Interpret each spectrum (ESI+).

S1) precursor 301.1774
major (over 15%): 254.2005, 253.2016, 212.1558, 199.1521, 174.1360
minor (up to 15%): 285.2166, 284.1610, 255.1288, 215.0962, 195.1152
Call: Ion formula probably C17H26NaO3+. Another ion of the same compound would help confirm this. Some main peaks are unassigned, so the spectrum may be mixed. Retention time: 6.2 min.

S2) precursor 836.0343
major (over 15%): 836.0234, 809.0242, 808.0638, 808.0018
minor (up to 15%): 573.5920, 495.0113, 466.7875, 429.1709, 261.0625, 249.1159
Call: Mass differences fit HCN to 809.0242, C2H4 to 808.0018. Retention time: 3.7 min.

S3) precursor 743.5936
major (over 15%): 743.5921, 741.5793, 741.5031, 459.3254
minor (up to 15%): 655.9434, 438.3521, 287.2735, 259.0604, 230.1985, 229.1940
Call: Ion formula probably C48H80NaO4+. Another ion of the same compound would help confirm this. Retention time: 11.2 min.

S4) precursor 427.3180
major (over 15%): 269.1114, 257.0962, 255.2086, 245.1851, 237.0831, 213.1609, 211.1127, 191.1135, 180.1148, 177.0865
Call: Ion formula probably C28H43O3+. A better scan would help confirm this. Some main peaks are unassigned, so the spectrum may be mixed. Retention time: 7.4 min.

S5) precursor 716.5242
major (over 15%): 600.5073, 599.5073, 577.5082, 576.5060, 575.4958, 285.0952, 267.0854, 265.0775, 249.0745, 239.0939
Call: Composition C39H75NO8P+; not identified further. A better scan would help confirm this. Retention time: 10.1 min.

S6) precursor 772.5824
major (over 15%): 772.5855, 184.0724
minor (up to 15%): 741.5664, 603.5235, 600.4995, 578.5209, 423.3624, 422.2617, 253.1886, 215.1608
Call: Ion formula probably C43H83NO8P+. Likely class: Glycerophospholipids. Retention time: 9.9 min.
Peak assignments: 184.0724 = C5H15NO4P+; 423.3624 = C30H47O+; 772.5855 = precursor

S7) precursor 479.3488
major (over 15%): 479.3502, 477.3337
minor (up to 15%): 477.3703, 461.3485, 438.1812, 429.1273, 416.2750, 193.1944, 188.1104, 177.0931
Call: Ion formula probably C30H48NaO3+. Another ion of the same compound would help confirm this. Retention time: 9.4 min.

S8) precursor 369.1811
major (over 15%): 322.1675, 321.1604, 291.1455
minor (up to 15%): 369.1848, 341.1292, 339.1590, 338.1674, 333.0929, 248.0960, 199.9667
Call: Likely formula C21H24N2O4 ([M+H]+, ion C21H25N2O4+). Retention time: 3.4 min.
Peak assignments: 291.1455 = C16H21NO4+•; 321.1604 = C20H21N2O2+ (loss of CH4O2); 322.1675 = C20H22N2O2+•; 369.1848 = precursor

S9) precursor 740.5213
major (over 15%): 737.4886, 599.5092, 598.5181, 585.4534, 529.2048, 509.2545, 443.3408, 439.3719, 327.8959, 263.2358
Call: Composition C41H75NO8P+; not identified further. Retention time: 7.6 min.

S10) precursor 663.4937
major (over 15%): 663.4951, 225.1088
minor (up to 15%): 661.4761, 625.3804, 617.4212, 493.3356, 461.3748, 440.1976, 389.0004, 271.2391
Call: Formula candidates: C38H67N2O7+, score 0.15. Retention time: 11.9 min.

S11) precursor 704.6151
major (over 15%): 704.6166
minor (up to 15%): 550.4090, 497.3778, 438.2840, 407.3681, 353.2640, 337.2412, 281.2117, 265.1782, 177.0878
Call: Composition C42H83NNaO5+; not identified further. Another ion of the same compound would help confirm this. Retention time: 10.5 min.

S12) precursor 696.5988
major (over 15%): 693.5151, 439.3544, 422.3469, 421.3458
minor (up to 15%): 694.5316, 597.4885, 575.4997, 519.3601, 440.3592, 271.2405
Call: Ion formula probably C46H79O4+. The selected precursor is its M+1 isotope peak. Retention time: 11.0 min.

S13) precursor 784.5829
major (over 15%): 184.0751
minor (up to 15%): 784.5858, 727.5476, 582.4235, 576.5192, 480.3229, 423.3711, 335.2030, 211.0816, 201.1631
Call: Likely formula C44H82NO8P ([M+H]+, ion C44H83NO8P+). Likely class: Glycerophospholipids. Retention time: 11.2 min.
Peak assignments: 184.0751 = C12H10NO+; 201.1631 = C15H21+; 480.3229 = C27H47NO4P+; 784.5858 = precursor

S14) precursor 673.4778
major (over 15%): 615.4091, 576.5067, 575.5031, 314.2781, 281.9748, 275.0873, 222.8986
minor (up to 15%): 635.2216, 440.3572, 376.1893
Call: Ion formula probably C37H70O8P+. A better scan would help confirm this. Retention time: 8.1 min.

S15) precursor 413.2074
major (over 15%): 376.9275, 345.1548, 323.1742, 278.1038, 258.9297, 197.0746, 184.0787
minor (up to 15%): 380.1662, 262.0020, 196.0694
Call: Ion formula probably C23H29N2O5+. Some main peaks are unassigned, so the spectrum may be mixed. Retention time: 3.4 min.

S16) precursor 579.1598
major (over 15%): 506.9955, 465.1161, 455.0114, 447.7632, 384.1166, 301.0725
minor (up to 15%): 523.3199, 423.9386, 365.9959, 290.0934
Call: Formula candidates: C29H27N2O11+, score 0.12. Retention time: 2.6 min.

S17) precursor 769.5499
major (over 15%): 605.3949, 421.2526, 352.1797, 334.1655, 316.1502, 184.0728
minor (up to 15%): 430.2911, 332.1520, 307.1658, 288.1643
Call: A weak lead: PC 34:5, C42H74NO8P, [M+NH4]+. Retention time: 9.7 min.
Peak assignments: 184.0728 = C5H15NO4P+; 316.1502 = C11H27NO7P+; 334.1655 = C18H24NO5+; 352.1797 = C19H29O4P+•; 430.2911 = C19H45NO7P+; 605.3949 = C30H58N2O8P+

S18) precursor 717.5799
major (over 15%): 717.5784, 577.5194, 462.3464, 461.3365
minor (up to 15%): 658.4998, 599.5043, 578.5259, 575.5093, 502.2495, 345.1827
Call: Likely formula C46H78O4 ([M+Na]+, ion C46H78NaO4+). Another ion of the same compound would help confirm this. Retention time: 10.6 min.
Peak assignments: 461.3365 = C30H46NaO2+; 462.3464 = C30H47NaO2+•; 577.5194 = C37H69O4+; 599.5043 = C39H67O4+; 717.5784 = precursor

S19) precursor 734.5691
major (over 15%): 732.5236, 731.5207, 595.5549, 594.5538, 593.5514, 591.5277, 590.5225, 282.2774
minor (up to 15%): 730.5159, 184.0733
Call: Composition C40H81NO8P+; not identified further. Retention time: 9.9 min.

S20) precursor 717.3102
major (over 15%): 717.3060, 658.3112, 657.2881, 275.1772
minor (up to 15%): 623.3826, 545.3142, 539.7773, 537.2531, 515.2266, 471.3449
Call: Ion formula probably C35H50NaO14+. A better scan would help confirm this. Retention time: 6.7 min.
Peak assignments: 657.2881 = C33H46NaO12+ (loss of C2H4O2); 717.3060 = precursor

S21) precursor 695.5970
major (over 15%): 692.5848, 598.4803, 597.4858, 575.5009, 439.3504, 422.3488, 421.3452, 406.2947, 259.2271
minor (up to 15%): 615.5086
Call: Composition C46H79O4+; not identified further. Some main peaks are unassigned, so the spectrum may be mixed. Retention time: 11.2 min.

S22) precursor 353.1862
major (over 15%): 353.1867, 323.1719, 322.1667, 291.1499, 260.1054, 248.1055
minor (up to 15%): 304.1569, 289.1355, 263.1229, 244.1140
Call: Composition C21H25N2O3+; not identified further. A better scan would help confirm this. Retention time: 3.2 min.

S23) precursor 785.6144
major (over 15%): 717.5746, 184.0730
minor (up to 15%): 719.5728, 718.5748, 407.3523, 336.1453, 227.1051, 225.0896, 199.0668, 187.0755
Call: Probably PC O-36:4, C44H82NO7P, as [M+NH4]+. Retention time: 11.1 min.
Peak assignments: 184.0730 = C5H15NO4P+; 187.0755 = C12H11O2+; 227.1051 = C8H20O5P+; 407.3523 = C26H47O3+; 718.5748 = C40H81NO7P+ (loss of C4H5N)

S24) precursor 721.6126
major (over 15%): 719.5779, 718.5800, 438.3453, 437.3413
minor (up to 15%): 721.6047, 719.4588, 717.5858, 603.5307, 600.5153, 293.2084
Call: Composition C48H81O4+; not identified further. Retention time: 11.2 min.

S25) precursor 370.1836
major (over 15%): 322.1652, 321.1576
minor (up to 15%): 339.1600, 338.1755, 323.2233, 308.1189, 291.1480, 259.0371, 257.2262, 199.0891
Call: Ion formula probably C21H25N2O4+. The selected precursor is its M+1 isotope peak. Retention time: 3.4 min.

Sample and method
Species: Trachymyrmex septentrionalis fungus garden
Mass spectrometer: maXis
Extract: dichloromethane/methanol
Material: fungus garden
Method: C18 reversed phase, ESI, maXis Q-TOF
Title: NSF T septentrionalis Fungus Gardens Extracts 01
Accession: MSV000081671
